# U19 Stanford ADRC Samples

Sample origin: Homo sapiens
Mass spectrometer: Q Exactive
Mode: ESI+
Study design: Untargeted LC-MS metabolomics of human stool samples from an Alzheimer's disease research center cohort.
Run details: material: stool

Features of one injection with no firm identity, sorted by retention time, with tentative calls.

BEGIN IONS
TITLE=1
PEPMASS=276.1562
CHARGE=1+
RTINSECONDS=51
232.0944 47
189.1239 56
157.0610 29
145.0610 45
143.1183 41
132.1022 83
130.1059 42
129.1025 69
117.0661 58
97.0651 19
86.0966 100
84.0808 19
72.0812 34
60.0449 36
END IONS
Small ions: 157.0610 C6H9N2O3+, 145.0610 C5H9N2O3+, 143.1183 C7H15N2O+, 132.1022 C6H14NO2+, 129.1025 C6H13N2O+, 117.0661 C4H9N2O2+, 97.0651 C6H9O+, 86.0966 C5H12N+, 84.0808 C5H10N+, 72.0812 C4H10N+, 60.0449 C2H6NO+.

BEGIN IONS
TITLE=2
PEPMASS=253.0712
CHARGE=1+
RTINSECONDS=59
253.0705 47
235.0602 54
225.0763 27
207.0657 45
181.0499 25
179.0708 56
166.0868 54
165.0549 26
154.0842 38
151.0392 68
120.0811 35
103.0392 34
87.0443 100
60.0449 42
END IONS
Losses from the precursor: H2O to 235.0602, CO to 225.0763, CH2O2 to 207.0657, C2H2O3 to 179.0708. Small ions: 103.0392 C4H7O3+, 87.0443 C4H7O2+, 60.0449 C2H6NO+.

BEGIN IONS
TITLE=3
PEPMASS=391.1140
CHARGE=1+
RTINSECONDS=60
391.1140 17 C18H19N2O8+ precursor
355.1870 11
309.1811 11
307.1656 9
268.0819 42 C12H14NO6+
230.1389 13
167.0342 6 C8H7O4+
149.0236 69 C8H5O3+
125.0430 8
124.0397 100 C6H6NO2+
106.0289 14 C6H4NO+
86.0966 7 C5H12N+
71.0859 9 C5H11+
57.0704 8 C4H9+
END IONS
[M+H]+ of C18H18N2O8; a weak lead is O=C(OC1C(O)C(O)C(OC(=O)c2cccnc2)C(O)C1O)c1cccnc1 or something close to it. Class: Pyridines and derivatives. (p = 0.52).
Ranked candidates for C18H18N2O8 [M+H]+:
  O=C(OC1C(O)C(O)C(OC(=O)c2cccnc2)C(O)C1O)c1cccnc1 0.13
  O=C(OCC1OC(OC(=O)c2cccnc2)C(O)C(O)C1O)c1cccnc1 (in silico) 0.04
  none of these 0.83

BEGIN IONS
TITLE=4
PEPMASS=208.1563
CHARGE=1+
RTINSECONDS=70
208.1561 36 C10H18N5+ precursor
191.1298 5 C10H15N4+ (loss of NH3)
151.0755 2
150.1109 7
149.1077 100 C9H13N2+ (loss of CH5N3)
149.0600 3
143.9971 2
125.9865 2
123.0807 4
109.0650 3
99.0442 2
89.0598 2
87.0443 2
84.9599 6
END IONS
Ion formula probably C10H18N5+. This spectrum alone may not be enough to confirm it. (p = 0.78).
Ranked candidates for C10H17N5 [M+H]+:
  2-[4-(pyridin-2-ylamino)butyl]guanidine, NC(N)=NCCCCNc1ccccn1 0.12
  none of these 0.88

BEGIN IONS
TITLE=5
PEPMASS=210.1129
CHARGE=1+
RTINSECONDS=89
210.1130 100 C11H16NO3+ precursor
151.0757 18 C9H11O2+ (loss of C2H5NO)
151.0395 11 C8H7O3+ (loss of C3H9N)
149.0601 77 C9H9O2+ (loss of C2H7NO)
133.1017 9 C10H13+ (loss of CH3NO3)
123.0808 9 C8H11O+ (loss of C3H5NO2)
109.0650 11 C7H9O+
105.0338 44 C7H5O+
103.0755 20 C5H11O2+
96.0445 51 C5H6NO+
89.0599 19
87.0442 13 C4H7O2+
69.0703 11 C5H9+
59.0496 26 C3H7O+
END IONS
The ion is C11H16NO3+. A better scan would help confirm this. (p = 0.97)

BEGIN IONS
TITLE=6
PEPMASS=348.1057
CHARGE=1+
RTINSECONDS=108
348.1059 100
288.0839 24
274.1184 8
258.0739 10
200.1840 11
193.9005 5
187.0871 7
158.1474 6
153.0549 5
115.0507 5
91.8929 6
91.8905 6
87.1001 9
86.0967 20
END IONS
Ion formula probably C15H19NNaO7+. A better scan would help confirm this.

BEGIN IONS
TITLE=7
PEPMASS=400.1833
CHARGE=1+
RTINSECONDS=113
400.1841 12 C16H26N5O7+ precursor
373.4204 3
305.3459 3
279.0721 3
239.1338 13
238.1301 100 C10H16N5O2+
197.8502 3
194.9542 3
164.0569 5 C6H6N5O+
152.0573 10 C5H6N5O+
117.9687 3
86.0967 3
72.0813 6 C4H10N+
70.0656 7 C4H8N+
END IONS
Ion formula probably C16H26N5O7+. (p = 0.69)

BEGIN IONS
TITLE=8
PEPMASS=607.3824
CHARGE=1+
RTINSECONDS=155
395.2659 9 C20H35N4O4+
367.2703 7
297.2014 5
296.1972 45 C15H26N3O3+
214.1272 12
213.1238 100 C10H17N2O3+
197.1290 70 C10H17N2O2+
170.1371 4
169.1338 40 C9H17N2O+
155.0705 8 C8H11O3+
120.0811 4
116.0707 14 C5H10NO2+
72.0811 8 C4H10N+
70.0655 52 C4H8N+
END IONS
[M+H]+ of C30H50N6O7; a weak lead is CC(C)C(NC(=O)C1CCCN1)C(=O)NC(C(=O)NC(C(=O)N1CCCC1C(=O)N1CCCC1C(=O)O)C(C)C)C(C)C or something close to it. Class: Polypeptides. (p = 0.61).
Ranked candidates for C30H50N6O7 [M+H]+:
  CC(C)C(NC(=O)C1CCCN1)C(=O)NC(C(=O)NC(C(=O)N1CCCC1C(=O)N1CCCC1C(=O)O)C(C)C)C(C)C 0.61
  none of these 0.39

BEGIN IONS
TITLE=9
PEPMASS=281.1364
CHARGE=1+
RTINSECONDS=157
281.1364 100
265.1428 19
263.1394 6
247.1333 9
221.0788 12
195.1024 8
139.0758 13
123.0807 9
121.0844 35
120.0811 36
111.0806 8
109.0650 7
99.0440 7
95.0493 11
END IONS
Small ions: 139.0758 C8H11O2+, 123.0807 C8H11O+, 120.0811 C8H10N+, 111.0806 C7H11O+, 109.0650 C7H9O+, 99.0440 C5H7O2+, 95.0493 C6H7O+.

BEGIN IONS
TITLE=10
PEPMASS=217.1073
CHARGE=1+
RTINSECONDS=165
217.1073 83 C10H17O5+ precursor
201.1125 22
183.1021 40
173.0812 90 C8H13O4+ (loss of C2H4O)
165.0914 15
155.0705 100 C8H11O3+ (loss of C2H6O2)
137.0965 24 C9H13O+ (loss of CH4O4)
129.0549 20 C6H9O3+ (loss of C4H8O2)
119.0859 16 C9H11+ (loss of CH6O5)
111.0443 72 C6H7O2+
101.0599 15 C5H9O2+
89.0598 12 C4H9O2+
83.0493 19 C5H7O+
55.0548 12 C4H7+
END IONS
Ion formula probably C10H17O5+. (p = 0.85)

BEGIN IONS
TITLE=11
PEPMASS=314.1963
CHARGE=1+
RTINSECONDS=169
281.1388 34
263.1281 29
261.1486 20 C16H21O3+ (loss of 2 H2O + NH3)
245.0477 25
221.1177 30 C13H17O3+ (loss of C3H11NO2)
209.1178 45 C12H17O3+
149.0601 100 C9H9O2+
133.0652 20 C9H9O+
125.0965 28 C8H13O+
125.0600 21 C7H9O2+
109.0650 20 C7H9O+
107.0493 33 C7H7O+
99.0442 43 C5H7O2+
97.0650 19 C6H9O+
END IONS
Ion formula probably C16H28NO5+. (p = 0.63)

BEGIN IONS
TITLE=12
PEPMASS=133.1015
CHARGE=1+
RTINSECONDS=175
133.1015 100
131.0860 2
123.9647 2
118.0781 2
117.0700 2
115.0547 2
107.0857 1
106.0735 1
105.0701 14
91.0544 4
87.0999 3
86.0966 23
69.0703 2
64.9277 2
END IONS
Losses from the precursor: C2H4 to 105.0701, C3H6 to 91.0544. Small ions: 131.0860 C10H11+, 117.0700 C9H9+, 107.0857 C8H11+, 105.0701 C8H9+, 91.0544 C7H7+.

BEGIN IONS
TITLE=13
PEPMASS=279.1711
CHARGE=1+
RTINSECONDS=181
245.1386 48
243.1592 12
227.1280 51
189.1125 24
183.1383 37 C11H19O2+ (loss of C4H4N2O)
171.1016 12 C9H15O3+
166.0863 11 C9H12NO2+
165.1277 10 C11H17O+
125.0964 30 C8H13O+
97.1014 14 C7H13+
93.0701 9 C7H9+
86.0966 100 C5H12N+
73.0651 11 C4H9O+
71.0495 9 C4H7O+
END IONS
Ion C15H23N2O3+, likely [M+H]+ of C15H22N2O3; structure open. A better scan would help confirm this. (p = 0.90)

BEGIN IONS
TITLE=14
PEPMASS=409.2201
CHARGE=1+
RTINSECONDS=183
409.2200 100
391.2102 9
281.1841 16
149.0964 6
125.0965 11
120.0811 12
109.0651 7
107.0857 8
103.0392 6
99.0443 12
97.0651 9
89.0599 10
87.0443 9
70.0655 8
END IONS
Losses from the precursor: H2O to 391.2102. Small ions: 149.0964 C10H13O+, 125.0965 C8H13O+, 120.0811 C8H10N+, 109.0651 C7H9O+, 107.0857 C8H11+, 103.0392 C4H7O3+, 99.0443 C5H7O2+, 97.0651 C6H9O+, 89.0599 C4H9O2+, 87.0443 C4H7O2+, 70.0655 C4H8N+.

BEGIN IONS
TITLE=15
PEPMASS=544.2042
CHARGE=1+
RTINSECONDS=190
343.1025 5 C15H19O9+
325.0926 4
199.0608 7 C9H11O5+
185.0812 19 C9H13O4+
182.0534 10
181.0498 100 C9H9O4+
155.0707 4 C8H11O3+
153.0549 6 C8H9O3+
151.0757 3
99.0442 3
91.8920 2
89.0599 7 C4H9O2+
86.0965 9
81.0337 3
END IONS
[M+NH4]+ of C24H30O13; a weak lead is COc1cc(C(=O)OCC2OC(Oc3cc(OC)c(OC)c(OC)c3)C(O)C(O)C2O)cc(OC)c1O or something close to it. (p = 0.53).
Ranked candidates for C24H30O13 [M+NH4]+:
  COc1cc(C(=O)OCC2OC(Oc3cc(OC)c(OC)c(OC)c3)C(O)C(O)C2O)cc(OC)c1O 0.38
  none of these 0.62

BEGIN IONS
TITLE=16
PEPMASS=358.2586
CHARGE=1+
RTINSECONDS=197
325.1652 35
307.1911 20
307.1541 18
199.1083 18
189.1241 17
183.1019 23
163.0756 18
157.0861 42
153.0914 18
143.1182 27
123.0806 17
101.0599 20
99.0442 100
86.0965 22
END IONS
Small ions: 157.0861 C8H13O3+, 153.0914 C9H13O2+, 143.1182 C7H15N2O+, 123.0806 C8H11O+, 101.0599 C5H9O2+, 99.0442 C5H7O2+, 86.0965 C5H12N+.

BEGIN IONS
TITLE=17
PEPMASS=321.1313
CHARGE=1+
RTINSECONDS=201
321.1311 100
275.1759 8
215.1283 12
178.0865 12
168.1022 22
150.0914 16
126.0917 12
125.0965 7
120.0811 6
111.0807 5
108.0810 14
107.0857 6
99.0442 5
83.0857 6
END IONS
Small ions: 168.1022 C9H14NO2+, 150.0914 C9H12NO+, 126.0917 C7H12NO+, 125.0965 C8H13O+, 120.0811 C8H10N+, 111.0807 C7H11O+, 108.0810 C7H10N+, 107.0857 C8H11+, 99.0442 C5H7O2+, 83.0857 C6H11+.

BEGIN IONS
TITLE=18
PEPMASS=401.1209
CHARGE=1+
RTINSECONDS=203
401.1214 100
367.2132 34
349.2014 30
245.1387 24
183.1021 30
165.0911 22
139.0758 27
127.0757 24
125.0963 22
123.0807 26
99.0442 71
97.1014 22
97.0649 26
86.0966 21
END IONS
Small ions: 139.0758 C8H11O2+, 127.0757 C7H11O2+, 125.0963 C8H13O+, 123.0807 C8H11O+, 99.0442 C5H7O2+, 97.1014 C7H13+, 97.0649 C6H9O+, 86.0966 C5H12N+.

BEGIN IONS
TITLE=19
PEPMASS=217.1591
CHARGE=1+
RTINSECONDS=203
217.1585 22 C15H21O+ precursor
201.1126 10
183.1020 25
159.1170 13 C12H15+ (loss of C3H6O)
157.1017 11 C12H13+ (loss of C3H8O)
141.0915 33
135.1172 12 C10H15+ (loss of C5H6O)
123.0806 11 C8H11O+ (loss of C7H10)
121.1016 23 C9H13+ (loss of C6H8O)
119.0859 100 C9H11+ (loss of C6H10O)
113.0963 19 C7H13O+
95.0856 14 C7H11+
86.0603 10
81.0702 14 C6H9+
END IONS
Ion formula probably C15H21O+. (p = 0.87).
Ranked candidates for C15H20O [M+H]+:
  Atractylon, C=C1CCCC2(C)Cc3occ(C)c3CC12 0.21
  4-methyl-2-(2-methyl-6-methylideneocta-2,7-dienyl)furan, C=CC(=C)CCC=C(C)Cc1cc(C)co1 0.08
  2-(2,6-dimethylocta-2,5,7-trienyl)-4-methylfuran, C=CC(C)=CCC=C(C)Cc1cc(C)co1 0.08
  none of these 0.63

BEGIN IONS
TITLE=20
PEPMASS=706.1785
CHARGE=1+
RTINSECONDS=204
229.0614 2
125.0430 1
124.0397 18 C6H6NO2+
107.0323 5
106.0290 100 C6H4NO+
96.0445 4 C5H6NO+
80.0498 1
78.0341 14 C5H4N+
END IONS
Ion formula probably C36H28N5O11+. (p = 0.80)

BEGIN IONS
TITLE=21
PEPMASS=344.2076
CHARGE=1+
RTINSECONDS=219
327.1807 43 C17H27O6+ (loss of NH3)
291.1959 65
273.1850 41
249.1851 100 C16H25O2+ (loss of CH5NO4)
183.1020 53 C10H15O3+
163.1120 90 C11H15O+
127.1121 48 C8H15O+
125.0964 38 C8H13O+
123.0807 44 C8H11O+
121.1015 41 C9H13+
107.0856 42 C8H11+
99.0442 36 C5H7O2+
97.0649 34 C6H9O+
93.0701 41 C7H9+
END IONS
Ion C17H30NO6+, likely [M+NH4]+ of C17H26O6; structure open. (p = 0.75)

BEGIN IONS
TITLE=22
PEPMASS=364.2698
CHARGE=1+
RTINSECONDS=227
311.2216 59 C18H31O4+ (loss of 2 H2O + NH3)
294.2141 38
293.2117 100 C18H29O3+ (loss of H9NO3)
275.2007 74 C18H27O2+ (loss of H11NO4)
153.1273 37 C10H17O+
139.1121 35 C9H15O+
123.0807 52 C8H11O+
109.0650 48 C7H9O+
107.0858 52 C8H11+
99.0441 50 C5H7O2+
97.0649 51 C6H9O+
95.0856 84 C7H11+
91.8909 88
81.0701 76 C6H9+
END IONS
Ion formula probably C18H38NO6+. (p = 0.59).
Ranked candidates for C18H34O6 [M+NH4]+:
  Phloionic acid, O=C(O)CCCCCCCC(O)C(O)CCCCCCCC(=O)O 0.38
  none of these 0.62

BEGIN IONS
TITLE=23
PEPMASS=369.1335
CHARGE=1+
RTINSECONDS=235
178.0582 11
177.0549 100 C10H9O3+ feruloyl acylium
175.0756 1
161.0599 3
146.0320 2
145.0287 31 C9H5O2+
117.0337 2
END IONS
Likely curcumin, COc1cc(C=CC(=O)CC(=O)C=Cc2ccc(O)c(OC)c2)ccc1O (C21H20O6, [M+H]+). (p = 0.86).
Ranked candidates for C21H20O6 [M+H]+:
  curcumin, COc1cc(C=CC(=O)CC(=O)C=Cc2ccc(O)c(OC)c2)ccc1O 0.86
  COc1ccc(C=CC(=O)CC(=O)C=Cc2cccc(O)c2OC)cc1O 0.03
  none of these 0.11

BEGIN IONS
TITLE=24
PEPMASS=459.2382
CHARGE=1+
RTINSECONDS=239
219.1017 15 C13H15O3+
199.1124 16 C14H15O+
185.0966 48 C13H13O+
173.0966 19 C12H13O+
159.0806 17 C11H11O+
145.0652 15 C10H9O+
135.0807 14 C9H11O+
119.0859 20 C9H11+
109.0651 15 C7H9O+
107.0858 14 C8H11+
107.0494 14 C7H7O+
99.0442 13 C5H7O2+
95.0493 100 C6H7O+
81.0337 22 C5H5O+
END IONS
Ion C26H35O7+, likely [M+H]+ of C26H34O7; structure open. (p = 0.89)

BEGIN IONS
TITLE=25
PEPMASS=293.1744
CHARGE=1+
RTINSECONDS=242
293.1729 14 C17H25O4+ precursor
276.1967 8
171.1382 100 C10H19O2+
158.9643 9
157.0496 6 C7H9O4+
149.0966 5 C10H13O+
135.0807 6 C9H11O+
123.0808 6 C8H11O+
121.1014 6 C9H13+
109.1015 9 C8H13+
95.0856 9 C7H11+
93.0700 6 C7H9+
90.9767 19
80.9480 5
END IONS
Ion formula probably C17H25O4+. May be an in-source fragment. (p = 0.73)

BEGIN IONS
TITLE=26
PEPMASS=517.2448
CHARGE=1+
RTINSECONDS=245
379.1906 23 C24H27O4+
245.1175 57 C15H17O3+
237.1274 33 C17H17O+
223.1120 25 C16H15O+
199.1124 37 C14H15O+
185.0966 91 C13H13O+
177.0914 22 C11H13O2+
173.0964 28 C12H13O+
171.1170 25 C13H15+
159.0807 23 C11H11O+
135.1172 25 C10H15+
133.1016 22 C10H13+
95.0492 100 C6H7O+
81.0337 38 C5H5O+
END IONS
Ion C28H37O9+, likely [M+H]+ of C28H36O9; structure open. (p = 0.81)

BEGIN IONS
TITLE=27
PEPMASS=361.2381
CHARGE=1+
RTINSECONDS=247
361.2376 100 C22H33O4+ precursor
291.1956 7 C18H27O3+ (loss of C4H6O)
163.0757 6 C10H11O2+
158.9642 7
141.0915 5 C8H13O2+
137.0966 5 C9H13O+
125.0964 7 C8H13O+
123.0807 5 C8H11O+
107.0858 5 C8H11+
105.0338 4 C7H5O+
99.0808 4 C6H11O+
95.0856 7 C7H11+
90.9767 16
81.0702 7 C6H9+
END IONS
Ion formula probably C22H33O4+. (p = 0.73)

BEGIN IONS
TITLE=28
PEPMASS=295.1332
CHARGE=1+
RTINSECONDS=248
295.1330 27 C19H19O3+ precursor
209.1175 7
190.0945 5
189.0913 44 C12H13O2+
172.1414 2
171.1381 12
158.9640 2
147.0808 3
133.0651 2
125.0599 3
121.0649 2
108.0526 8
107.0493 100 C7H7O+
90.9767 7
END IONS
Ion C19H19O3+, likely [M+H]+ of C19H18O3; structure open. (p = 0.76).
Ranked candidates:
  1,7-bis(4-hydroxyphenyl)hepta-4E-6E-dien-3-one, O=C(C=CC=Cc1ccc(O)cc1)CCc1ccc(O)cc1 as [M+H]+ 0.46
  Tetrahydrobisdemethoxydiferuloylmethane, O=C(CCc1ccc(O)cc1)CC(=O)CCc1ccc(O)cc1 as [M+H-H2O]+ 0.07
  7-(4-hydroxyphenyl)-1-phenylhept-1-ene-3,5-dione, O=C(C=Cc1ccccc1)CC(=O)CCc1ccc(O)cc1 as [M+H]+ 0.03
  none of these 0.44

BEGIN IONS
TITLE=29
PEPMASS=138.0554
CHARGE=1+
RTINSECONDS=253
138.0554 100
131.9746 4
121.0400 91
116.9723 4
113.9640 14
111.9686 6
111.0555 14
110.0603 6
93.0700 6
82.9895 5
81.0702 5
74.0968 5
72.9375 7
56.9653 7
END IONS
Ion formula probably C7H8NO2+. May be an in-source fragment. Much of the strong signal is not assigned to this ion.
